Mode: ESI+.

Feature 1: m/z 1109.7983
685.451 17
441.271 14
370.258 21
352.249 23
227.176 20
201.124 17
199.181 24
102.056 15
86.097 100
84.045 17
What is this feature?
Low-mass fragments fit 102.056 C4H8NO2+, 86.097 C5H12N+, 84.045 C4H6NO+. No formula scored well. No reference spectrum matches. It comes off at 5.8 min.

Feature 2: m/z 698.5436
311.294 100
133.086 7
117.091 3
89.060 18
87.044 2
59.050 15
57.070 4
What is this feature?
Likely CCCCCCCCCCCCCCCCCC(=O)OCCOCCOCCOCCOCCOCCOCCOCCOCCO or a close isomer (C36H72O11, [M+NH4]+). Class: Fatty Acyls. Estimated probability 0.72. It comes off at 5.8 min.
Candidates for C36H72O11 [M+NH4]+, with the chance of each: CCCCCCCCCCCCCCCCCC(=O)OCCOCCOCCOCCOCCOCCOCCOCCOCCO (0.72); none of these (0.28)

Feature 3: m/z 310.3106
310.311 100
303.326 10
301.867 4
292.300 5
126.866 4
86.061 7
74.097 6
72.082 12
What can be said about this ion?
Mass differences fit H2O to 292.300. Ion C20H40NO+, likely [M+H]+ of C20H39NO; structure open. Estimated probability 0.78. It comes off at 6.0 min.
Candidates for C20H39NO [M+H]+, with the chance of each: 1-Hexadecanoylpyrrolidine, CCCCCCCCCCCCCCCC(=O)N1CCCC1 (0.22); none of these (0.78)

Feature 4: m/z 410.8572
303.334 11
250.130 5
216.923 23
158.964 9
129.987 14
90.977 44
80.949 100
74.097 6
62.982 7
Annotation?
Likely inorganic or metal-containing ion. Estimated probability 0.80. It comes off at 6.0 min.

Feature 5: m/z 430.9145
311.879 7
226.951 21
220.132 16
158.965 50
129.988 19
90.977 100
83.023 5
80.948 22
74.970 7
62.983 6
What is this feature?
Probably not a sample metabolite as such: salt cluster ion, C6H6O12Na7+. Estimated probability 0.84. It comes off at 6.0 min.

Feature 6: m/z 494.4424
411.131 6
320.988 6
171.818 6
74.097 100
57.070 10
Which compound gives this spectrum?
Low-mass fragments fit 74.097 C4H12N+, 57.070 C4H9+. No formula scored well. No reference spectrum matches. It comes off at 6.9 min.

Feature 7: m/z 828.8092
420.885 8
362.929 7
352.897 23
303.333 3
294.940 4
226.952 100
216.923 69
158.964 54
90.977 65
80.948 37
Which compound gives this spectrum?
Probably not a sample metabolite as such: salt cluster ion, C11H11O22ClNa13+. Estimated probability 0.81. It comes off at 7.5 min.

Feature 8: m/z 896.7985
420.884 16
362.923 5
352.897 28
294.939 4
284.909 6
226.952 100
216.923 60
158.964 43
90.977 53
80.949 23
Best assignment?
Probably not a sample metabolite as such: salt cluster ion, C12H12O24ClNa14+. Estimated probability 0.86. It comes off at 7.6 min.

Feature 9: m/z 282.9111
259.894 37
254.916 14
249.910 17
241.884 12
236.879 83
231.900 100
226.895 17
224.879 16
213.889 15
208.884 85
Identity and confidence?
Likely inorganic or metal-containing ion. Estimated probability 0.80. It comes off at 7.6 min.

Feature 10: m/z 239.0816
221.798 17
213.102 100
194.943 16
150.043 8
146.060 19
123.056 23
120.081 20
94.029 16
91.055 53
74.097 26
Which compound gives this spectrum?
Ion formula C14H11N2O2+; adduct and structure open. A better scan would help confirm this. Much of the strong signal is not assigned to this ion. It comes off at 7.9 min.

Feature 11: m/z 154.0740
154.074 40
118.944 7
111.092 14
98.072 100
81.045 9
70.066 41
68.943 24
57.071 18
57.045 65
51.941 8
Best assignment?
Low-mass fragments fit 98.072 C4H8N3+, 81.045 C4H5N2+. No formula scored well. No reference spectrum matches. It comes off at 8.6 min.

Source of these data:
Organism or sample type: Bacillus subtilis
Sample metadata: treatment: untreated control
Study: ChemProp2-Xenobiotic Metabolism
